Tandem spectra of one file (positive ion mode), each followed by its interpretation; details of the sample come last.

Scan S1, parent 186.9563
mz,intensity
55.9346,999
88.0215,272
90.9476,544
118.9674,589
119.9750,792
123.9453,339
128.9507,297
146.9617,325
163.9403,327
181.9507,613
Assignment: Reads as inorganic or metal-containing ion. Estimated probability 0.80. Elutes at 2.7 min.

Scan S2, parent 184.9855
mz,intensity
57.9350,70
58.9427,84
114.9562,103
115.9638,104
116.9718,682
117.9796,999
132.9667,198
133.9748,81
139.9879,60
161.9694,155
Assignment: Reads as inorganic or metal-containing ion. Estimated probability 0.80. Elutes at 2.7 min.

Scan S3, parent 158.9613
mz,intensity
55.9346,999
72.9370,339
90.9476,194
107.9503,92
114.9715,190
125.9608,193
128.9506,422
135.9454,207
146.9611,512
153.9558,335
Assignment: Reads as inorganic or metal-containing ion. Estimated probability 0.80. Elutes at 2.7 min.

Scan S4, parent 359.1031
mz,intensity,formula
61.0108,61,C2H5S+
72.0444,207,C3H6NO+
88.0215,238,C3H6NS+
99.0553,87,C4H7N2O+
124.0755,65,C7H10NO+
132.0476,211,C5H10NOS+
142.0861,152,C7H12NO2+
159.0588,78,C6H11N2OS+
184.0971,64,C9H14NO3+
261.1263,999,C11H21N2O3S+ (loss of H3PO4)
Assignment: Likely Phosphopantetheine, CC(C)(COP(=O)(O)O)C(O)C(=O)NCCC(=O)NCCS (C11H23N2O7PS, [M+H]+). Estimated probability 0.80. Elutes at 2.8 min.
Possible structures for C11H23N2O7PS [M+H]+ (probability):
  Phosphopantetheine, CC(C)(COP(=O)(O)O)C(O)C(=O)NCCC(=O)NCCS, p=80%
  none of these, p=20%

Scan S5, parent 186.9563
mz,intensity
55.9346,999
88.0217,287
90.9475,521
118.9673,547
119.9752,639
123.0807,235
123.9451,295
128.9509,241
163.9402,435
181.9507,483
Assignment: Reads as inorganic or metal-containing ion. Estimated probability 0.80. Elutes at 2.8 min.

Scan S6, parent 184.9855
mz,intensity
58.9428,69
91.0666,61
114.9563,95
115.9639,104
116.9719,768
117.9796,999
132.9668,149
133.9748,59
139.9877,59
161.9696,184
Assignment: Reads as inorganic or metal-containing ion. Estimated probability 0.80. Elutes at 2.8 min.

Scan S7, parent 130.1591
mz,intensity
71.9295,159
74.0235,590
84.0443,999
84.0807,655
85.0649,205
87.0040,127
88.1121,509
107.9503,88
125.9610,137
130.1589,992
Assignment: Tentative composition C8H20N+. Elutes at 2.8 min.

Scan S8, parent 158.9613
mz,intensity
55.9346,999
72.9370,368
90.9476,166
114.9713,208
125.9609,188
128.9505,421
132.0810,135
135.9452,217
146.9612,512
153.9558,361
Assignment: Reads as inorganic or metal-containing ion. Estimated probability 0.80. Elutes at 2.8 min.

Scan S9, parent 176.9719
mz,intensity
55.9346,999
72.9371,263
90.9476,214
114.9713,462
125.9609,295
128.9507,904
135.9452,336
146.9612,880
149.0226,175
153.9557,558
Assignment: Reads as inorganic or metal-containing ion. Estimated probability 0.80. Elutes at 2.8 min.

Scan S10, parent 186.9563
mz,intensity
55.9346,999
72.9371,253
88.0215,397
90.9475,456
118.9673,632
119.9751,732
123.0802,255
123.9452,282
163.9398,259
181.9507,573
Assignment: Reads as inorganic or metal-containing ion. Estimated probability 0.80. Elutes at 2.8 min.

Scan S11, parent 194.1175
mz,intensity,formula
58.0653,235,C3H8N+
107.0493,217,C7H7O+ (loss of C4H9NO)
120.0807,95,C8H10N+ (loss of C3H6O2)
132.0481,39,
135.0439,999,C8H7O2+ (loss of C3H9N)
194.1173,966,C11H16NO2+ precursor
Assignment: [M]+ of C11H16NO2; best candidate, uncertain: (4-carboxyphenyl)methyl-trimethylazanium, C[N+](C)(C)Cc1ccc(C(=O)O)cc1. Estimated probability 0.57. Elutes at 2.8 min.
Possible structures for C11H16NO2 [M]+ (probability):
  (4-carboxyphenyl)methyl-trimethylazanium, C[N+](C)(C)Cc1ccc(C(=O)O)cc1, p=57%
  (3-carboxyphenyl)methyl-trimethylazanium, C[N+](C)(C)Cc1cccc(C(=O)O)c1, p=6%
  none of these, p=37%

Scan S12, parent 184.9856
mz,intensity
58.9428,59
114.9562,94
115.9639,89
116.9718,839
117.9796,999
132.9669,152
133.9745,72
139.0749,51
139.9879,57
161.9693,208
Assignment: Reads as inorganic or metal-containing ion. Estimated probability 0.80. Elutes at 2.8 min.

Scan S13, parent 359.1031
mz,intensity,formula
70.0650,273,C4H8N+
72.0443,236,C3H6NO+
84.0808,369,C5H10N+
86.0964,121,C5H12N+
88.0216,184,C3H6NS+
129.1022,330,C6H13N2O+
132.0477,151,C5H10NOS+
142.0864,123,C7H12NO2+
159.0582,93,C6H11N2OS+
261.1265,999,C11H21N2O3S+ (loss of H3PO4)
Assignment: [M+H]+ of C11H23N2O7PS; best candidate, uncertain: Phosphopantetheine, CC(C)(COP(=O)(O)O)C(O)C(=O)NCCC(=O)NCCS. Estimated probability 0.67. Elutes at 2.9 min.
Possible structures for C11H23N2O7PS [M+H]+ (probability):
  Phosphopantetheine, CC(C)(COP(=O)(O)O)C(O)C(=O)NCCC(=O)NCCS, p=67%
  4'-Phosphopantetheine, CC(C)(COO[PH](=O)O)C(O)C(=O)NCCC(=O)NCCS, p=11%
  CC(C)(CO)C(OP(=O)(O)O)C(=O)NCCC(=O)NCCS, p=4%
  none of these, p=18%

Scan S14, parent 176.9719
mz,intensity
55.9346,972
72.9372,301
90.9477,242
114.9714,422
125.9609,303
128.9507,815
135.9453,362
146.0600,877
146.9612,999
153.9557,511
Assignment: Reads as inorganic or metal-containing ion. Estimated probability 0.80. Elutes at 2.9 min.

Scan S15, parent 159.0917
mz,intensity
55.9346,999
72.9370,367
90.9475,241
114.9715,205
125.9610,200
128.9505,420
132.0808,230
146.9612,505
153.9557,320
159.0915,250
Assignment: Tentative composition C10H11N2+. May be an in-source fragment. Some main peaks are unassigned, so the spectrum may be mixed. Elutes at 2.9 min.

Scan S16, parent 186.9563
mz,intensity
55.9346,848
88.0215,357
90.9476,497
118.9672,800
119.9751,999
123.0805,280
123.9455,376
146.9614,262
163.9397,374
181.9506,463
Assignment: Reads as inorganic or metal-containing ion. Estimated probability 0.80. Elutes at 2.9 min.

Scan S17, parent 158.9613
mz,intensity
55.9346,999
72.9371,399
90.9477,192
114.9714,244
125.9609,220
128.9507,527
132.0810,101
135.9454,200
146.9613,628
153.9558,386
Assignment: Reads as inorganic or metal-containing ion. Estimated probability 0.80. Elutes at 2.9 min.

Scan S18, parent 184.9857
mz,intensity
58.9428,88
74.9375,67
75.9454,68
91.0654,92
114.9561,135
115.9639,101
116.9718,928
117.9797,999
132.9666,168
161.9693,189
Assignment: Reads as inorganic or metal-containing ion. Estimated probability 0.80. Elutes at 2.9 min.

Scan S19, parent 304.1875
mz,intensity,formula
56.0497,152,C3H6N+
72.0807,999,C4H10N+
74.0599,291,C3H8NO+
86.0964,223,C5H12N+
91.0659,140,
116.0706,220,C5H10NO2+
134.0813,615,C5H12NO3+
143.1177,544,C7H15N2O+
171.1124,193,C8H15N2O2+
226.8940,147,
Assignment: Tentative composition C13H26N3O5+. A better scan would help confirm this. Estimated probability 0.67. Elutes at 2.9 min.

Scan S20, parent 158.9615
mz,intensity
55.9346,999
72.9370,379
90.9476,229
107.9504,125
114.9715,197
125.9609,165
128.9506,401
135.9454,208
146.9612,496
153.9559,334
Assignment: Reads as inorganic or metal-containing ion. Estimated probability 0.80. Elutes at 3.0 min.

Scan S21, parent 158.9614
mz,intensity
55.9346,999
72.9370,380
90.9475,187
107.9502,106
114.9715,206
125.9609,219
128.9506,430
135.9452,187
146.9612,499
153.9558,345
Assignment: Reads as inorganic or metal-containing ion. Estimated probability 0.80. Elutes at 3.0 min.

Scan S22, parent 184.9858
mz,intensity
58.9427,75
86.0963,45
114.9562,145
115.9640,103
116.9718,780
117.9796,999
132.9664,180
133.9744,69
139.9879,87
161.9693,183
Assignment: Reads as inorganic or metal-containing ion. Estimated probability 0.80. Elutes at 3.0 min.

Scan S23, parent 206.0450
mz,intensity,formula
91.0637,28,
104.0491,50,C7H6N+
132.0443,999,C8H6NO+ (loss of C2H2O3)
146.0599,29,
149.0236,28,
160.0390,484,C9H6NO2+ (loss of CH2O2)
178.0497,430,C9H8NO3+ (loss of CO)
188.0342,277,C10H6NO3+ (loss of H2O)
188.0701,33,
206.0446,89,C10H8NO4+ precursor
Assignment: [M+H]+ of C10H7NO4; best candidate, uncertain: xanthurenic acid, O=C(O)c1cc(O)c2cccc(O)c2n1. Estimated probability 0.64. Elutes at 3.1 min.
Possible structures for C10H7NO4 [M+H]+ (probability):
  xanthurenic acid, O=C(O)c1cc(O)c2cccc(O)c2n1, p=64%
  none of these, p=36%

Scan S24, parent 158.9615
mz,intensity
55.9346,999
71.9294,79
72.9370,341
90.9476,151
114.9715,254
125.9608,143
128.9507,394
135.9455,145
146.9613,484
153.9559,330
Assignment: Reads as inorganic or metal-containing ion. Estimated probability 0.80. Elutes at 3.1 min.

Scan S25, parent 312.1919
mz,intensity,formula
70.0651,999,C4H8N+
72.0808,42,C4H10N+
84.0806,56,C5H10N+
86.0963,23,
116.0705,179,C5H10NO2+
140.0703,40,C7H10NO2+
169.1333,353,C9H17N2O+
197.1282,289,C10H17N2O2+
229.0173,19,
312.1927,34,C15H26N3O4+ precursor
Assignment: Tentatively Pro-Val-Pro, CC(C)C(NC(=O)C1CCCN1)C(=O)N1CCCC1C(=O)O or a related isomer (C15H25N3O4, [M+H]+). Likely class: Carboxylic acids and derivatives. Estimated probability 0.64. Elutes at 3.2 min.
Possible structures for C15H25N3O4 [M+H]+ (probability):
  Pro-Val-Pro, CC(C)C(NC(=O)C1CCCN1)C(=O)N1CCCC1C(=O)O, p=64%
  Val-pro-pro, CC(C)C(N)C(=O)N1CCCC1C(=O)N1CCCC1C(=O)O, p=6%
  none of these, p=30%

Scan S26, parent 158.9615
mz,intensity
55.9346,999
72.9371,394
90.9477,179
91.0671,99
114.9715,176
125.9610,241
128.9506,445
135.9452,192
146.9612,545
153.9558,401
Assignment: Reads as inorganic or metal-containing ion. Estimated probability 0.80. Elutes at 3.2 min.

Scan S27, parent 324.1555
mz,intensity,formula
60.0445,386,C2H6NO+
83.0604,147,C4H7N2+
91.0680,83,
113.0708,104,C5H9N2O+
120.0807,999,C8H10N+
131.0814,350,C5H11N2O2+
159.0762,401,C6H11N2O3+
166.0861,759,C9H12NO2+
207.1133,68,C11H15N2O2+
253.1177,197,C12H17N2O4+ (loss of C3H5NO)
Assignment: [M+H]+ of C15H21N3O5; probably Ala-Ser-Phe, CC(N)C(=O)NC(CO)C(=O)NC(Cc1ccccc1)C(=O)O or a near isomer. Estimated probability 0.77. Elutes at 3.2 min.
Possible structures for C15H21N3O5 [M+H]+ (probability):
  Ala-Ser-Phe, CC(N)C(=O)NC(CO)C(=O)NC(Cc1ccccc1)C(=O)O, p=77%
  none of these, p=23%

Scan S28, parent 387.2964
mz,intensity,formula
70.0651,534,C4H8N+
72.0808,115,C4H10N+
84.0807,999,C5H10N+
86.0964,290,C5H12N+
91.0659,162,
129.1023,69,C6H13N2O+
183.1499,155,C10H19N2O+
330.1168,70,
370.8867,72,
387.2961,447,C19H39N4O4+ precursor
Assignment: Likely formula C19H38N4O4 ([M+H]+, ion C19H39N4O4+). A better scan would help confirm this. Estimated probability 0.86. Elutes at 3.2 min.

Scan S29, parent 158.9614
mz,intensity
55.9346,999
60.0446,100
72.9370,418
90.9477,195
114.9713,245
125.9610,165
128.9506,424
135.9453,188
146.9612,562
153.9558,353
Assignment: Reads as inorganic or metal-containing ion. Estimated probability 0.80. Elutes at 3.2 min.

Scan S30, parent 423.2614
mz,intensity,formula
70.0651,913,C4H8N+
84.0446,209,C4H6NO+
84.0807,959,C5H10N+
86.0967,271,C5H12N+
91.0620,236,
91.0686,264,
110.0710,531,C5H8N3+
120.0807,999,C8H10N+
129.1022,567,C6H13N2O+
423.2578,240,C21H35N4O5+ precursor
Assignment: Likely formula C21H34N4O5 ([M+H]+, ion C21H35N4O5+). A better scan would help confirm this. Estimated probability 0.77. Elutes at 3.3 min.
Possible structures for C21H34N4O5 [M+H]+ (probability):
  Lys-Tyr-Leu, CC(C)CC(NC(=O)C(Cc1ccc(O)cc1)NC(=O)C(N)CCCCN)C(=O)O, p=24%
  Lys-Tyr-Ile, CCC(C)C(NC(=O)C(Cc1ccc(O)cc1)NC(=O)C(N)CCCCN)C(=O)O, p=10%
  none of these, p=66%

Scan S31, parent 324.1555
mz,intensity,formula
60.0445,378,C2H6NO+
83.0603,132,C4H7N2+
86.0600,66,C4H8NO+
113.0709,100,C5H9N2O+
120.0807,999,C8H10N+
131.0815,312,C5H11N2O2+
159.0763,364,C6H11N2O3+
166.0861,735,C9H12NO2+
207.1125,54,C11H15N2O2+
253.1181,230,C12H17N2O4+ (loss of C3H5NO)
Assignment: [M+H]+ of C15H21N3O5; probably Ala-Ser-Phe, CC(N)C(=O)NC(CO)C(=O)NC(Cc1ccccc1)C(=O)O or a near isomer. Likely class: Polypeptides. Estimated probability 0.77. Elutes at 3.3 min.
Possible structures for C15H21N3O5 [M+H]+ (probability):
  Ala-Ser-Phe, CC(N)C(=O)NC(CO)C(=O)NC(Cc1ccccc1)C(=O)O, p=77%
  none of these, p=23%

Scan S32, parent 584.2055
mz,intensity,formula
70.0651,999,C4H8N+
84.0443,358,C4H6NO+
84.0807,389,C5H10N+
86.0964,616,C5H12N+
110.0713,156,C5H8N3+
129.1023,322,C6H13N2O+
132.1021,167,C6H14NO2+
147.0591,135,C5H11N2OS+
261.1448,351,
325.0990,297,
Assignment: Tentative composition C21H38N5O10S2+. Estimated probability 0.59. Elutes at 3.3 min.
Possible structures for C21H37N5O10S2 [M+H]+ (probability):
  CC(C)(CO)C(O)C(=O)NCCC(=O)NCCSSCC(NC(=O)CCC(N)C(=O)O)C(=O)NCC(=O)O (in silico), p=16%
  none of these, p=84%

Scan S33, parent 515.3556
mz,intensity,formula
70.0651,618,C4H8N+
72.0807,966,C4H10N+
84.0807,756,C5H10N+
86.0964,656,C5H12N+
91.0679,159,
110.0713,128,C5H8N3+
129.1019,359,C6H13N2O+
130.0864,139,C6H12NO2+
147.1126,172,C6H15N2O2+
515.3558,999,C24H47N6O6+ precursor
Assignment: Likely formula C24H46N6O6 ([M+H]+, ion C24H47N6O6+). Estimated probability 0.81. Elutes at 3.4 min.

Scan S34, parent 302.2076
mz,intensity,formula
72.0807,530,C4H10N+
86.0963,999,C5H12N+
91.0642,50,
132.1016,61,C6H14NO2+
143.1177,118,C7H15N2O+
157.1334,548,C8H17N2O+
171.1124,174,C8H15N2O2+
185.1285,253,C9H17N2O2+
203.1385,42,C9H19N2O3+ (loss of C5H9NO)
231.1695,38,
Assignment: Tentatively Ala-Ile-Val, CCC(C)C(NC(=O)C(C)N)C(=O)NC(C(=O)O)C(C)C or a related isomer (C14H27N3O4, [M+H]+). Estimated probability 0.56. Elutes at 3.8 min.
Possible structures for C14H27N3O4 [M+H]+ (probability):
  Ala-Ile-Val, CCC(C)C(NC(=O)C(C)N)C(=O)NC(C(=O)O)C(C)C, p=56%
  Ala-Leu-Val, CC(C)CC(NC(=O)C(C)N)C(=O)NC(C(=O)O)C(C)C, p=6%
  none of these, p=38%

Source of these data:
Species: Mus musculus
Mass spectrometer: Q Exactive
Sample metadata: material: cecum; genotype: wild type; extract: 70% methanol
Title: BAAT knockout mouse metabolome
Accession: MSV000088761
